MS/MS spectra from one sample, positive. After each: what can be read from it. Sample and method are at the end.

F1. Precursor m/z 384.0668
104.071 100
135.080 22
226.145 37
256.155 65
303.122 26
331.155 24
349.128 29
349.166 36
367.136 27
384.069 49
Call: Low-mass fragments fit 135.080 C9H11O+, 104.071 C4H10NO2+. No confident formula. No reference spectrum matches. Retention time: 333 s.

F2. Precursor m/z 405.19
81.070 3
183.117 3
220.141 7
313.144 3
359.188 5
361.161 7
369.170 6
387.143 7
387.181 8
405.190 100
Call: Low-mass fragments fit 81.070 C6H9+. No confident formula. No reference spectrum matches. Retention time: 360 s.

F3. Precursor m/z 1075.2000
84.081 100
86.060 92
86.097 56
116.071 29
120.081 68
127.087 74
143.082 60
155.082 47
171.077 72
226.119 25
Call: Low-mass fragments fit 171.077 C7H11N2O3+, 155.082 C7H11N2O2+, 143.082 C6H11N2O2+, 127.087 C6H11N2O+, 120.081 C8H10N+, 116.071 C5H10NO2+, 86.097 C5H12N+, 86.060 C4H8NO+, 84.081 C5H10N+. Often a marker: 120.081 (phenylalanine immonium), 86.097 (leucine or isoleucine immonium), 84.081 (lysine or pipecolate immonium); isomers are possible. No confident formula. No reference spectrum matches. Retention time: 388 s.

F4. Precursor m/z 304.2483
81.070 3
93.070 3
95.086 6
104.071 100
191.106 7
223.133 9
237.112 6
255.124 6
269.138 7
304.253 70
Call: Low-mass fragments fit 104.071 C4H10NO2+, 95.086 C7H11+. No confident formula. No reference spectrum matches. Retention time: 378 s.

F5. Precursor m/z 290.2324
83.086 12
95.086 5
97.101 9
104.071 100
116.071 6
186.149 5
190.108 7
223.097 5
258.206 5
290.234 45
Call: Low-mass fragments fit 116.071 C5H10NO2+, 104.071 C4H10NO2+, 97.101 C7H13+, 83.086 C6H11+. No confident formula. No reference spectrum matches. Retention time: 339 s.

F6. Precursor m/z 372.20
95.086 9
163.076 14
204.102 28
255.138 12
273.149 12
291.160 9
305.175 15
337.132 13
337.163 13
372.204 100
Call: Low-mass fragments fit 95.086 C7H11+. No confident formula. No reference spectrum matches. Retention time: 347 s.

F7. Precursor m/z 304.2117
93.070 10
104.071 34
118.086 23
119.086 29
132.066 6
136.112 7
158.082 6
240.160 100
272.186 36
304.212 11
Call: Low-mass fragments fit 158.082 C7H12NO3+, 132.066 C5H10NO3+, 118.086 C5H12NO2+, 104.071 C4H10NO2+, 93.070 C7H9+. No confident formula. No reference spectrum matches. Retention time: 330 s.

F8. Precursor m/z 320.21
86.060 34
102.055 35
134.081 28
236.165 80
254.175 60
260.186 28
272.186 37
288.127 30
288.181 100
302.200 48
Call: Low-mass fragments fit 102.055 C4H8NO2+, 86.060 C4H8NO+. No confident formula. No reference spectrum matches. Retention time: 344 s.

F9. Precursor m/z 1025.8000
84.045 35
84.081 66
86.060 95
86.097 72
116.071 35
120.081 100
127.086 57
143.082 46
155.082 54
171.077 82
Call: Low-mass fragments fit 171.077 C7H11N2O3+, 155.082 C7H11N2O2+, 143.082 C6H11N2O2+, 127.086 C6H11N2O+, 120.081 C8H10N+, 116.071 C5H10NO2+, 86.097 C5H12N+, 86.060 C4H8NO+, 84.081 C5H10N+, 84.045 C4H6NO+. Often a marker: 120.081 (phenylalanine immonium), 86.097 (leucine or isoleucine immonium), 84.081 (lysine or pipecolate immonium); isomers are possible. No confident formula. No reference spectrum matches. Retention time: 344 s.

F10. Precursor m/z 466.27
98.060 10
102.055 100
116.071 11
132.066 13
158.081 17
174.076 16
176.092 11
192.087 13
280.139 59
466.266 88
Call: Low-mass fragments fit 174.076 C7H12NO4+, 158.081 C7H12NO3+, 132.066 C5H10NO3+, 116.071 C5H10NO2+, 102.055 C4H8NO2+, 98.060 C5H8NO+. No confident formula. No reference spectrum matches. Retention time: 348 s.

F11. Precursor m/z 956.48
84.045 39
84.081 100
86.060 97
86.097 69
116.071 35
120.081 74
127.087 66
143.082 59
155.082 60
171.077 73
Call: Low-mass fragments fit 171.077 C7H11N2O3+, 155.082 C7H11N2O2+, 143.082 C6H11N2O2+, 127.087 C6H11N2O+, 120.081 C8H10N+, 116.071 C5H10NO2+, 86.097 C5H12N+, 86.060 C4H8NO+, 84.081 C5H10N+, 84.045 C4H6NO+. Often a marker: 120.081 (phenylalanine immonium), 86.097 (leucine or isoleucine immonium), 84.081 (lysine or pipecolate immonium); isomers are possible. No confident formula. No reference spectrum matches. Retention time: 381 s.

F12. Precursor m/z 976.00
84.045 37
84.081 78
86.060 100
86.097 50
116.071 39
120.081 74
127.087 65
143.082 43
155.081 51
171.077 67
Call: Low-mass fragments fit 171.077 C7H11N2O3+, 155.081 C7H11N2O2+, 143.082 C6H11N2O2+, 127.087 C6H11N2O+, 120.081 C8H10N+, 116.071 C5H10NO2+, 86.097 C5H12N+, 86.060 C4H8NO+, 84.081 C5H10N+, 84.045 C4H6NO+. Often a marker: 120.081 (phenylalanine immonium), 86.097 (leucine or isoleucine immonium), 84.081 (lysine or pipecolate immonium); isomers are possible. No confident formula. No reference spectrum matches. Retention time: 376 s.

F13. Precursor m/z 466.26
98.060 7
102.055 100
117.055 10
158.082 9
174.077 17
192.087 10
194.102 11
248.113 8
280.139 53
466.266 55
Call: Low-mass fragments fit 174.077 C7H12NO4+, 158.082 C7H12NO3+, 117.055 C5H9O3+, 102.055 C4H8NO2+, 98.060 C5H8NO+. No confident formula. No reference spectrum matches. Retention time: 343 s.

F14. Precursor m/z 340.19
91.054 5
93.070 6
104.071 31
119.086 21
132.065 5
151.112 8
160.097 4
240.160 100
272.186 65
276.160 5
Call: Low-mass fragments fit 151.112 C10H15O+, 119.086 C9H11+, 104.071 C4H10NO2+, 93.070 C7H9+. No confident formula. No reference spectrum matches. Retention time: 331 s.

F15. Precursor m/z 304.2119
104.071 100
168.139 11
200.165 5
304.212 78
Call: Low-mass fragments fit 168.139 C10H18NO+, 104.071 C4H10NO2+. No confident formula. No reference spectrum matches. Retention time: 373 s.

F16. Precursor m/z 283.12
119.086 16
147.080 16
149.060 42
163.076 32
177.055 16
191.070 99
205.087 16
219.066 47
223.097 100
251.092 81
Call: Low-mass fragments fit 119.086 C9H11+. No confident formula. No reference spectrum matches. Retention time: 365 s.

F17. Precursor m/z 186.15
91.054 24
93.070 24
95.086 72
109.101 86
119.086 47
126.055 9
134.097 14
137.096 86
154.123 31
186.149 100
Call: Low-mass fragments fit 154.123 C9H16NO+, 109.101 C8H13+, 95.086 C7H11+. No confident formula. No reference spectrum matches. Retention time: 348 s.

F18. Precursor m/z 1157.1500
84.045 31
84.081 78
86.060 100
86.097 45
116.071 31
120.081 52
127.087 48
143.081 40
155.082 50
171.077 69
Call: Low-mass fragments fit 171.077 C7H11N2O3+, 155.082 C7H11N2O2+, 127.087 C6H11N2O+, 120.081 C8H10N+, 116.071 C5H10NO2+, 86.097 C5H12N+, 86.060 C4H8NO+, 84.081 C5H10N+, 84.045 C4H6NO+. Often a marker: 120.081 (phenylalanine immonium), 86.097 (leucine or isoleucine immonium), 84.081 (lysine or pipecolate immonium); isomers are possible. No confident formula. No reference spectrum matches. Retention time: 382 s.

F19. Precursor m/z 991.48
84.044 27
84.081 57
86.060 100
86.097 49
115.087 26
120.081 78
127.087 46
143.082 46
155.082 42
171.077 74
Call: Low-mass fragments fit 171.077 C7H11N2O3+, 155.082 C7H11N2O2+, 143.082 C6H11N2O2+, 127.087 C6H11N2O+, 120.081 C8H10N+, 115.087 C5H11N2O+, 86.097 C5H12N+, 86.060 C4H8NO+, 84.081 C5H10N+, 84.044 C4H6NO+. Often a marker: 120.081 (phenylalanine immonium), 86.097 (leucine or isoleucine immonium), 84.081 (lysine or pipecolate immonium); isomers are possible. No confident formula. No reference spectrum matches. Retention time: 353 s.

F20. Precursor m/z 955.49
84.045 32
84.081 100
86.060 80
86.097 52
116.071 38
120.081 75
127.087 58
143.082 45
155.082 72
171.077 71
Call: Low-mass fragments fit 171.077 C7H11N2O3+, 155.082 C7H11N2O2+, 143.082 C6H11N2O2+, 127.087 C6H11N2O+, 120.081 C8H10N+, 116.071 C5H10NO2+, 86.097 C5H12N+, 86.060 C4H8NO+, 84.081 C5H10N+, 84.045 C4H6NO+. Often a marker: 120.081 (phenylalanine immonium), 86.097 (leucine or isoleucine immonium), 84.081 (lysine or pipecolate immonium); isomers are possible. No confident formula. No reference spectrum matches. Retention time: 378 s.

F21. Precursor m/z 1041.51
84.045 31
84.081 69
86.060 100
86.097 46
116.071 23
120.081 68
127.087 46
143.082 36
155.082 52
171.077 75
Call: Low-mass fragments fit 171.077 C7H11N2O3+, 155.082 C7H11N2O2+, 143.082 C6H11N2O2+, 127.087 C6H11N2O+, 120.081 C8H10N+, 116.071 C5H10NO2+, 86.097 C5H12N+, 86.060 C4H8NO+, 84.081 C5H10N+, 84.045 C4H6NO+. Often a marker: 120.081 (phenylalanine immonium), 86.097 (leucine or isoleucine immonium), 84.081 (lysine or pipecolate immonium); isomers are possible. No confident formula. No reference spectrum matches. Retention time: 359 s.

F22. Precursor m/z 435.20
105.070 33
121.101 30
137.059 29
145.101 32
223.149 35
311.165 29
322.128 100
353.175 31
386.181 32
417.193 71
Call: Low-mass fragments fit 145.101 C11H13+, 121.101 C9H13+, 105.070 C8H9+. No confident formula. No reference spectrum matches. Retention time: 382 s.

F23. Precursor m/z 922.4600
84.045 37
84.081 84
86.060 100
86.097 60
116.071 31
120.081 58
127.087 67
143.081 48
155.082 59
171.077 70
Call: Low-mass fragments fit 171.077 C7H11N2O3+, 155.082 C7H11N2O2+, 143.081 C6H11N2O2+, 127.087 C6H11N2O+, 120.081 C8H10N+, 116.071 C5H10NO2+, 86.097 C5H12N+, 86.060 C4H8NO+, 84.081 C5H10N+, 84.045 C4H6NO+. Often a marker: 120.081 (phenylalanine immonium), 86.097 (leucine or isoleucine immonium), 84.081 (lysine or pipecolate immonium); isomers are possible. No confident formula. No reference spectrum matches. Retention time: 383 s.

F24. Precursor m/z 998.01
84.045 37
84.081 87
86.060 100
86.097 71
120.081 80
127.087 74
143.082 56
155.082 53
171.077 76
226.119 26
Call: Low-mass fragments fit 171.077 C7H11N2O3+, 155.082 C7H11N2O2+, 143.082 C6H11N2O2+, 127.087 C6H11N2O+, 120.081 C8H10N+, 86.097 C5H12N+, 86.060 C4H8NO+, 84.081 C5H10N+, 84.045 C4H6NO+. Often a marker: 120.081 (phenylalanine immonium), 86.097 (leucine or isoleucine immonium), 84.081 (lysine or pipecolate immonium); isomers are possible. No confident formula. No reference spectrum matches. Retention time: 372 s.

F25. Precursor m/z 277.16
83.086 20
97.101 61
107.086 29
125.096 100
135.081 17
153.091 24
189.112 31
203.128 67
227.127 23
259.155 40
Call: Low-mass fragments fit 125.096 C8H13O+, 107.086 C8H11+, 97.101 C7H13+, 83.086 C6H11+. No confident formula. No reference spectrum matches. Retention time: 386 s.

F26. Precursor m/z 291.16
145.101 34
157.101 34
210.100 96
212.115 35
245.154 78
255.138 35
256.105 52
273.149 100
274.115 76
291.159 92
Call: Low-mass fragments fit 157.101 C12H13+, 145.101 C11H13+. No confident formula. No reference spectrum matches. Retention time: 387 s.

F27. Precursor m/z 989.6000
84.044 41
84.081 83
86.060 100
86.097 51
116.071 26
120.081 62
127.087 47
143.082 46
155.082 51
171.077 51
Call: Low-mass fragments fit 171.077 C7H11N2O3+, 155.082 C7H11N2O2+, 143.082 C6H11N2O2+, 127.087 C6H11N2O+, 120.081 C8H10N+, 116.071 C5H10NO2+, 86.097 C5H12N+, 86.060 C4H8NO+, 84.081 C5H10N+, 84.044 C4H6NO+. Often a marker: 120.081 (phenylalanine immonium), 86.097 (leucine or isoleucine immonium), 84.081 (lysine or pipecolate immonium); isomers are possible. No confident formula. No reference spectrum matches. Retention time: 389 s.

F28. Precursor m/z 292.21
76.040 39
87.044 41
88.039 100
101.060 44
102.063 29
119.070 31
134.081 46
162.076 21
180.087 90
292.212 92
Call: Low-mass fragments fit 134.081 C5H12NO3+, 88.039 C3H6NO2+, 87.044 C4H7O2+, 76.040 C2H6NO2+. No confident formula. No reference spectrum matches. Retention time: 372 s.

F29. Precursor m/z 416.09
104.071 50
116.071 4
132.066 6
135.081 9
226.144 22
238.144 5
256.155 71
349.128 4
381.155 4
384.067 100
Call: Low-mass fragments fit 135.081 C9H11O+, 132.066 C5H10NO3+, 104.071 C4H10NO2+. No confident formula. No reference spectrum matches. Retention time: 333 s.

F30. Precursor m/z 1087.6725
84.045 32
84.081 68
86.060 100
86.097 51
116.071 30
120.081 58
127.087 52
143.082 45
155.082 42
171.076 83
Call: Low-mass fragments fit 171.076 C7H11N2O3+, 155.082 C7H11N2O2+, 143.082 C6H11N2O2+, 127.087 C6H11N2O+, 120.081 C8H10N+, 116.071 C5H10NO2+, 86.097 C5H12N+, 86.060 C4H8NO+, 84.081 C5H10N+, 84.045 C4H6NO+. Often a marker: 120.081 (phenylalanine immonium), 86.097 (leucine or isoleucine immonium), 84.081 (lysine or pipecolate immonium); isomers are possible. No confident formula. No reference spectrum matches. Retention time: 377 s.

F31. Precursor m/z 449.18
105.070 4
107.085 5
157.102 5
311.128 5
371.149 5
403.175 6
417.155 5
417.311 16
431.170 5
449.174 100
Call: Low-mass fragments fit 107.085 C8H11+, 105.070 C8H9+. No confident formula. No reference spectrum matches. Retention time: 381 s.

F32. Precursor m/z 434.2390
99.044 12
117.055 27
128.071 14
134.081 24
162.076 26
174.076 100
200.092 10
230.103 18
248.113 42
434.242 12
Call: Low-mass fragments fit 174.076 C7H12NO4+, 162.076 C6H12NO4+, 134.081 C5H12NO3+, 128.071 C6H10NO2+, 117.055 C5H9O3+, 99.044 C5H7O2+. No confident formula. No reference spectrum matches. Retention time: 350 s.

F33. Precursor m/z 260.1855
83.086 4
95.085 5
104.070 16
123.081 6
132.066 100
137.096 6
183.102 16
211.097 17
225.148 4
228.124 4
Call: Low-mass fragments fit 132.066 C5H10NO3+, 104.070 C4H10NO2+. No confident formula. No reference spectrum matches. Retention time: 333 s.

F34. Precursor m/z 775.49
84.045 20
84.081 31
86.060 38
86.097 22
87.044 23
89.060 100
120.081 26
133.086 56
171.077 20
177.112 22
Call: Low-mass fragments fit 171.077 C7H11N2O3+, 133.086 C6H13O3+, 120.081 C8H10N+, 89.060 C4H9O2+, 87.044 C4H7O2+, 86.097 C5H12N+, 86.060 C4H8NO+, 84.081 C5H10N+, 84.045 C4H6NO+. Often a marker: 133.086 (polyethylene glycol unit), 120.081 (phenylalanine immonium), 89.060 (polyethylene glycol unit); isomers are possible. No confident formula. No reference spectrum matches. Retention time: 378 s.

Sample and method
Source given for the study: environmental samples
Mass spectrometer: Q Exactive
Setting: coral reef, Moorea
Extract: solid-phase extraction (PPL)
Material: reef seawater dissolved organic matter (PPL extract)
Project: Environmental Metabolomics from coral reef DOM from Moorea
